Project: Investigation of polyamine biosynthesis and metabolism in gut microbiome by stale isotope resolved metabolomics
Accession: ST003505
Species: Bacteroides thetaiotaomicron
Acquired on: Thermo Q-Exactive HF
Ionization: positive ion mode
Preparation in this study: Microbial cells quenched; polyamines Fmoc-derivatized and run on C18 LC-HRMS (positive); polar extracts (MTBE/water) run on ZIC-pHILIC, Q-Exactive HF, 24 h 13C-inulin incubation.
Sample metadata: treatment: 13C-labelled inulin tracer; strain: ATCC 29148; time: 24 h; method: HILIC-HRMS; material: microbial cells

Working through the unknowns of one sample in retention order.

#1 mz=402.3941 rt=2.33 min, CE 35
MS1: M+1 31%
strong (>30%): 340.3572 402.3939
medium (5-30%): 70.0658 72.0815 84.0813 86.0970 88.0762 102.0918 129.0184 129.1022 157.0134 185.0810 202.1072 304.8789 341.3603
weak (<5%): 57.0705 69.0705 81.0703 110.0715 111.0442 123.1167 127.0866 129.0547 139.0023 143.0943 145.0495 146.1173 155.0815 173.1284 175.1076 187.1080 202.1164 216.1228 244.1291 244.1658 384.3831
Ion C24H52NO3+, likely [M+H]+ of C24H51NO3; structure open. Estimated probability 0.80.
Possible structures for C24H51NO3 [M+H]+ (probability): 2-[2-(2-hydroxyethoxy)ethyl-octadecylamino]ethanol, CCCCCCCCCCCCCCCCCCN(CCO)CCOCCO 0.29; something else 0.71
Peak formulas, by exact mass: 57.0705 = C4H9+; 69.0705 = C5H9+; 70.0658 = C4H8N+; 72.0815 = C4H10N+; 81.0703 = C6H9+; 84.0813 = C5H10N+; 86.0970 = C5H12N+; 88.0762 = C4H10NO+; 102.0918 = C5H12NO+; 123.1167 = C9H15+; 146.1173 = C7H16NO2+; 340.3572 = C22H46NO+ (C2H6O2 lost); 402.3939 = C24H52NO3+ precursor

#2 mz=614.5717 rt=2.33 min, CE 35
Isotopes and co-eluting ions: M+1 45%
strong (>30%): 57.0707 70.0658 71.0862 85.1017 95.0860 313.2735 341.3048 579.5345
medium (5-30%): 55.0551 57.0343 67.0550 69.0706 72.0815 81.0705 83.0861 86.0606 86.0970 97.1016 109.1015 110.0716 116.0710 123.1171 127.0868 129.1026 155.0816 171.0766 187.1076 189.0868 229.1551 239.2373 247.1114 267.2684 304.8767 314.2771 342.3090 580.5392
Ion formula C37H76NO5+; adduct and structure open. Likely class: Glycerolipids. Estimated probability 1.00.
Peak formulas, by exact mass: 55.0551 = C4H7+; 57.0343 = C3H5O+; 57.0707 = C4H9+; 67.0550 = C5H7+; 69.0706 = C5H9+; 71.0862 = C5H11+; 81.0705 = C6H9+; 83.0861 = C6H11+; 85.1017 = C6H13+; 95.0860 = C7H11+; 97.1016 = C7H13+; 109.1015 = C8H13+; 123.1171 = C9H15+; 239.2373 = C16H31O+; 267.2684 = C18H35O+; 341.3048 = C21H41O3+; 579.5345 = C37H71O4+ (H2O + NH3 lost)

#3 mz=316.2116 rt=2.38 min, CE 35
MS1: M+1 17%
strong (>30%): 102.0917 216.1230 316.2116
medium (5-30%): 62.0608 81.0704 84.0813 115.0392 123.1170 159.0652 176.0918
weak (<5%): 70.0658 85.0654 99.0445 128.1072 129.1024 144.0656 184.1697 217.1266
[M+H]+ of C16H29NO5; best candidate, uncertain: COC(=O)CCC(=O)OCCN1C(C)(C)CC(O)CC1(C)C. Likely class: Fatty Acyls. Estimated probability 0.62.
Possible structures for C16H29NO5 [M+H]+ (probability): COC(=O)CCC(=O)OCCN1C(C)(C)CC(O)CC1(C)C 0.62; C=C(CC(=O)OC)OOCCN1C(C)(C)CC(O)CC1(C)C 0.07; COC(=O)CCC(=O)OCCN1C(C)(C)CCC(O)C1(C)C 0.05; something else 0.26
Peak formulas, by exact mass: 62.0608 = C2H8NO+; 81.0704 = C6H9+; 84.0813 = C5H10N+; 102.0917 = C5H12NO+; 115.0392 = C5H7O3+; 123.1170 = C9H15+; 128.1072 = C7H14NO+; 159.0652 = C7H11O4+; 176.0918 = C7H14NO4+; 184.1697 = C11H22NO+; 216.1230 = C10H18NO4+; 316.2116 = C16H30NO5+ precursor

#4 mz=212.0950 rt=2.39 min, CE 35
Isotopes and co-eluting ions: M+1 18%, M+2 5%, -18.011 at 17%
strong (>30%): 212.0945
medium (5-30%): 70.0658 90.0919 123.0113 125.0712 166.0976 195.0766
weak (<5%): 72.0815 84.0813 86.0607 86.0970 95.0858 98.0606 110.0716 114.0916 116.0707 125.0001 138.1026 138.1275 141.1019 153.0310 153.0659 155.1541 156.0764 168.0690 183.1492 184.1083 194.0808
Tentative composition C7H18NO4S+.

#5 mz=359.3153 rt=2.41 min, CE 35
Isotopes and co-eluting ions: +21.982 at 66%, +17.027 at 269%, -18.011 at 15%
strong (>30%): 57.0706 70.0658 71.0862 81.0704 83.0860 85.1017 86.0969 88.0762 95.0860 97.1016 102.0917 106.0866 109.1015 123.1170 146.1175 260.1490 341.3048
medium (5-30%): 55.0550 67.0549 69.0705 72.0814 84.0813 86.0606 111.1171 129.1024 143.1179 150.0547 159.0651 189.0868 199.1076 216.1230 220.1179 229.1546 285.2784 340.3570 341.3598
Mass differences fit H2O to 341.3048. Small ions: 146.1175 C7H16NO2+, 143.1179 C7H15N2O+, 129.1024 C6H13N2O+, 123.1170 C9H15+, 111.1171 C8H15+, 109.1015 C8H13+, 106.0866 C4H12NO2+, 102.0917 C5H12NO+, 97.1016 C7H13+, 95.0860 C7H11+, 88.0762 C4H10NO+, 86.0969 C5H12N+, 86.0606 C4H8NO+, 85.1017 C6H13+, 84.0813 C5H10N+, 83.0860 C6H11+, 81.0704 C6H9+, 72.0814 C4H10N+, 71.0862 C5H11+, 70.0658 C4H8N+, 69.0705 C5H9+, 67.0549 C5H7+.

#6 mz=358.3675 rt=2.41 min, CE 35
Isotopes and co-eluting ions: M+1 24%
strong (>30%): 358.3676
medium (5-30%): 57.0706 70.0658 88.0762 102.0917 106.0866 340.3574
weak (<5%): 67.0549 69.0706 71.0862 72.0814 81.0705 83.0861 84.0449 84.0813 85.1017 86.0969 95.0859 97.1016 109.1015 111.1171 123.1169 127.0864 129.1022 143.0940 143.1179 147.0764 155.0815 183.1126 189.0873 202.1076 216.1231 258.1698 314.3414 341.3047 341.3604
Tentative composition C22H48NO2+. Estimated probability 0.77.
Peak formulas, by exact mass: 57.0706 = C4H9+; 67.0549 = C5H7+; 69.0706 = C5H9+; 70.0658 = C4H8N+; 71.0862 = C5H11+; 72.0814 = C4H10N+; 81.0705 = C6H9+; 83.0861 = C6H11+; 84.0813 = C5H10N+; 85.1017 = C6H13+; 86.0969 = C5H12N+; 88.0762 = C4H10NO+; 95.0859 = C7H11+; 97.1016 = C7H13+; 102.0917 = C5H12NO+; 106.0866 = C4H12NO2+; 109.1015 = C8H13+; 111.1171 = C8H15+; 123.1169 = C9H15+; 340.3574 = C22H46NO+ (H2O lost); 358.3676 = C22H48NO2+ precursor

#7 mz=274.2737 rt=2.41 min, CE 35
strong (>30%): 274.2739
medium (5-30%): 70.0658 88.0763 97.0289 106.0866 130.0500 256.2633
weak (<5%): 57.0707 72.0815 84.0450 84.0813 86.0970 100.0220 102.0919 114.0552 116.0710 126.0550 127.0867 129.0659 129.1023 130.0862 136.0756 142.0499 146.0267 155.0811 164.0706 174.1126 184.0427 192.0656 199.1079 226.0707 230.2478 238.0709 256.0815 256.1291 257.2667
Tentatively Lauryldiethanolamine, CCCCCCCCCCCCN(CCO)CCO or a related isomer (C16H35NO2, [M+H]+). The spectrum may be mixed.

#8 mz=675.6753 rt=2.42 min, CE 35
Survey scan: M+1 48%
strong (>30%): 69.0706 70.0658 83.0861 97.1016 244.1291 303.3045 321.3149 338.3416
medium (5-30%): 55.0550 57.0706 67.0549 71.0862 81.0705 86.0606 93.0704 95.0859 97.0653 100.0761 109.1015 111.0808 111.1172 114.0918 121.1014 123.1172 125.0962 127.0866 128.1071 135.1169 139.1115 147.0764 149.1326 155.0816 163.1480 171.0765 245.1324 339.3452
Tentative composition C44H87N2O2+. Another ion of the same compound would help confirm this. Estimated probability 0.77.
Peak formulas, by exact mass: 55.0550 = C4H7+; 57.0706 = C4H9+; 67.0549 = C5H7+; 69.0706 = C5H9+; 70.0658 = C4H8N+; 71.0862 = C5H11+; 81.0705 = C6H9+; 83.0861 = C6H11+; 86.0606 = C4H8NO+; 93.0704 = C7H9+; 95.0859 = C7H11+; 97.0653 = C6H9O+; 97.1016 = C7H13+; 100.0761 = C5H10NO+; 109.1015 = C8H13+; 111.0808 = C7H11O+; 111.1172 = C8H15+; 114.0918 = C6H12NO+; 121.1014 = C9H13+; 123.1172 = C9H15+; 125.0962 = C8H13O+; 127.0866 = C6H11N2O+; 128.1071 = C7H14NO+; 135.1169 = C10H15+; 139.1115 = C9H15O+; 149.1326 = C11H17+; 155.0816 = C7H11N2O2+; 163.1480 = C12H19+; 303.3045 = C22H39+; 338.3416 = C22H44NO+

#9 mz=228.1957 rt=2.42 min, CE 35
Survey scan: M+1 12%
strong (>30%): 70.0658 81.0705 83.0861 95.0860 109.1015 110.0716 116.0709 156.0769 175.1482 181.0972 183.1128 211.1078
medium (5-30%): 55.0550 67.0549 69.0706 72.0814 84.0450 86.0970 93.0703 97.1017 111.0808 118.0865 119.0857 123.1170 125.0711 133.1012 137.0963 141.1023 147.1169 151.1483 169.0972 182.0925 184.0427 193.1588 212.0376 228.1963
Ion formula C13H26NO2+; adduct and structure open. Estimated probability 0.99.
Peak formulas, by exact mass: 55.0550 = C4H7+; 67.0549 = C5H7+; 69.0706 = C5H9+; 70.0658 = C4H8N+; 72.0814 = C4H10N+; 81.0705 = C6H9+; 83.0861 = C6H11+; 84.0450 = C4H6NO+; 86.0970 = C5H12N+; 93.0703 = C7H9+; 95.0860 = C7H11+; 97.1017 = C7H13+; 109.1015 = C8H13+; 111.0808 = C7H11O+; 116.0709 = C5H10NO2+; 118.0865 = C5H12NO2+; 119.0857 = C9H11+; 123.1170 = C9H15+; 133.1012 = C10H13+ (C3H13NO2 lost); 147.1169 = C11H15+ (C2H11NO2 lost); 151.1483 = C11H19+ (C2H7NO2 lost); 175.1482 = C13H19+ (2 H2O + NH3 lost); 193.1588 = C13H21O+ (H2O + NH3 lost); 228.1963 = C13H26NO2+ precursor

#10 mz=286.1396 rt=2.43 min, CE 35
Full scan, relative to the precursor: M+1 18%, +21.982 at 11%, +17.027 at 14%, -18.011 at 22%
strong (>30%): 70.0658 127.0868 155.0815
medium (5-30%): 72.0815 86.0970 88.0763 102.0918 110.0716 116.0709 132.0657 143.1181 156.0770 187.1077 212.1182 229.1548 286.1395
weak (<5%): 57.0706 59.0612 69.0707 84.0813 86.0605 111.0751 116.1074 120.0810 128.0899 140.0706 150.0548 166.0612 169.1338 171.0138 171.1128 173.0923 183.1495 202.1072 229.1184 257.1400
Tentatively Glycyl-prolyl-hydroxyproline, NCC(=O)N1CCCC1C(=O)N1CC(O)CC1C(=O)O or a related isomer (C12H19N3O5, [M+H]+). Likely class: Carboxylic acids and derivatives. Estimated probability 0.52.
Possible structures for C12H19N3O5 [M+H]+ (probability): Glycyl-prolyl-hydroxyproline, NCC(=O)N1CCCC1C(=O)N1CC(O)CC1C(=O)O 0.43; Gly-Pro-Hyp, NCC(=O)N1CCCC1C(=O)N1CCC(O)C1C(=O)O 0.03; something else 0.54
Peak formulas, by exact mass: 57.0706 = C4H9+; 70.0658 = C4H8N+; 72.0815 = C4H10N+; 84.0813 = C5H10N+; 86.0970 = C5H12N+; 88.0763 = C4H10NO+; 102.0918 = C5H12NO+; 110.0716 = C5H8N3+; 116.0709 = C5H10NO2+; 127.0868 = C6H11N2O+; 132.0657 = C5H10NO3+; 143.1181 = C7H15N2O+; 155.0815 = C7H11N2O2+; 156.0770 = C6H10N3O2+; 171.1128 = C8H15N2O2+; 187.1077 = C8H15N2O3+ (C4H5NO2 lost); 229.1184 = C10H17N2O4+ (C2H3NO lost); 286.1395 = C12H20N3O5+ precursor

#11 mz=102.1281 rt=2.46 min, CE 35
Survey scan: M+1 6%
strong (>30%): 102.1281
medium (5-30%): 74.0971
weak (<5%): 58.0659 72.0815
[M+H]+ of C6H15N; best candidate, uncertain: Triethylamine, CCN(CC)CC. Likely class: Organonitrogen compounds. Estimated probability 0.55.
Possible structures for C6H15N [M+H]+ (probability): Triethylamine, CCN(CC)CC 0.55; something else 0.45
Peak formulas, by exact mass: 58.0659 = C3H8N+ (C3H8 lost); 72.0815 = C4H10N+ (C2H6 lost); 74.0971 = C4H12N+ (C2H4 lost); 102.1281 = C6H16N+ precursor

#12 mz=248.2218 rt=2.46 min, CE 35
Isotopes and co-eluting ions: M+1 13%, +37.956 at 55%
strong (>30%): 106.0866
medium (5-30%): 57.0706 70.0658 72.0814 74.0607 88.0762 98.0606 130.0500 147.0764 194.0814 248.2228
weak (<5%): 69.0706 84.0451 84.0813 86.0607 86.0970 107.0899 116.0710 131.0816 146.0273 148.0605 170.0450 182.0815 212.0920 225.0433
Tentative composition C13H30NO3+. Estimated probability 0.83.
Peak formulas, by exact mass: 57.0706 = C4H9+; 70.0658 = C4H8N+; 72.0814 = C4H10N+; 74.0607 = C3H8NO+; 84.0451 = C4H6NO+; 88.0762 = C4H10NO+; 98.0606 = C5H8NO+; 106.0866 = C4H12NO2+; 248.2228 = C13H30NO3+ precursor

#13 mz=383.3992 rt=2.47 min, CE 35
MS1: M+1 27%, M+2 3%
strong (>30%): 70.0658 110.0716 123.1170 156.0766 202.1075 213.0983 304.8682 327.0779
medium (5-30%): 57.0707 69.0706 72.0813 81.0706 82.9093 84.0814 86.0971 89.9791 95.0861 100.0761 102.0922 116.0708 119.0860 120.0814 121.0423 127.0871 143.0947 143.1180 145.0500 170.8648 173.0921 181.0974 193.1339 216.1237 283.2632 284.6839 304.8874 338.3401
Tentative composition C24H51N2O+. Another ion of the same compound would help confirm this. Some main peaks are unassigned, so the spectrum may be mixed.

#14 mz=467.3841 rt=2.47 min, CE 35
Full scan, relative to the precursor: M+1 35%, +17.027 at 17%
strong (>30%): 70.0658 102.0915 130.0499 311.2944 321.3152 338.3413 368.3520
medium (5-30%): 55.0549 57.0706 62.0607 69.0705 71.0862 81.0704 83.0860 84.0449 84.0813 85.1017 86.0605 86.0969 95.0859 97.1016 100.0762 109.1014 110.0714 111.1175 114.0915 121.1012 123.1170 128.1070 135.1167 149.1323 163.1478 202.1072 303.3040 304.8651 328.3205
Tentative composition C27H51N2O4+. Estimated probability 0.76.
Peak formulas, by exact mass: 55.0549 = C4H7+; 57.0706 = C4H9+; 62.0607 = C2H8NO+; 69.0705 = C5H9+; 70.0658 = C4H8N+; 71.0862 = C5H11+; 81.0704 = C6H9+; 83.0860 = C6H11+; 84.0449 = C4H6NO+; 84.0813 = C5H10N+; 85.1017 = C6H13+; 86.0605 = C4H8NO+; 86.0969 = C5H12N+; 95.0859 = C7H11+; 97.1016 = C7H13+; 100.0762 = C5H10NO+; 102.0915 = C5H12NO+; 109.1014 = C8H13+; 111.1175 = C8H15+; 114.0915 = C6H12NO+; 121.1012 = C9H13+; 123.1170 = C9H15+; 128.1070 = C7H14NO+; 130.0499 = C5H8NO3+; 135.1167 = C10H15+; 149.1323 = C11H17+; 163.1478 = C12H19+; 202.1072 = C9H16NO4+; 311.2944 = C20H39O2+; 321.3152 = C22H41O+

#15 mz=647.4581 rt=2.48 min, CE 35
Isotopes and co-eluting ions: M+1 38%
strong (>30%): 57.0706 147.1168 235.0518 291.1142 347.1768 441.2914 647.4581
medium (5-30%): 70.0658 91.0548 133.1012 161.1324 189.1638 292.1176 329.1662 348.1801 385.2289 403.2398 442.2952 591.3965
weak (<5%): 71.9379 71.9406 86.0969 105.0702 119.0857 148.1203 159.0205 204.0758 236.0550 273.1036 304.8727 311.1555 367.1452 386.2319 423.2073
[M+H]+ of C42H63O3P; best candidate, uncertain: Irgafos 168, CC(C)(C)c1ccc(OP(Oc2ccc(C(C)(C)C)cc2C(C)(C)C)Oc2ccc(C(C)(C)C)cc2C(C)(C)C)c(C(C)(C)C)c1. Likely class: Benzene and substituted derivatives. Estimated probability 0.61.
Possible structures for C42H63O3P [M+H]+ (probability): Irgafos 168, CC(C)(C)c1ccc(OP(Oc2ccc(C(C)(C)C)cc2C(C)(C)C)Oc2ccc(C(C)(C)C)cc2C(C)(C)C)c(C(C)(C)C)c1 0.61; tris(3,5-ditert-butylphenyl) phosphite, CC(C)(C)c1cc(OP(Oc2cc(C(C)(C)C)cc(C(C)(C)C)c2)Oc2cc(C(C)(C)C)cc(C(C)(C)C)c2)cc(C(C)(C)C)c1 0.04; something else 0.35
Peak formulas, by exact mass: 57.0706 = C4H9+; 91.0548 = C7H7+; 133.1012 = C10H13+; 147.1168 = C11H15+; 161.1324 = C12H17+; 189.1638 = C14H21+; 235.0518 = C12H12O3P+; 291.1142 = C16H20O3P+; 403.2398 = C24H36O3P+; 591.3965 = C38H56O3P+ (C4H8 lost); 647.4581 = C42H64O3P+ precursor
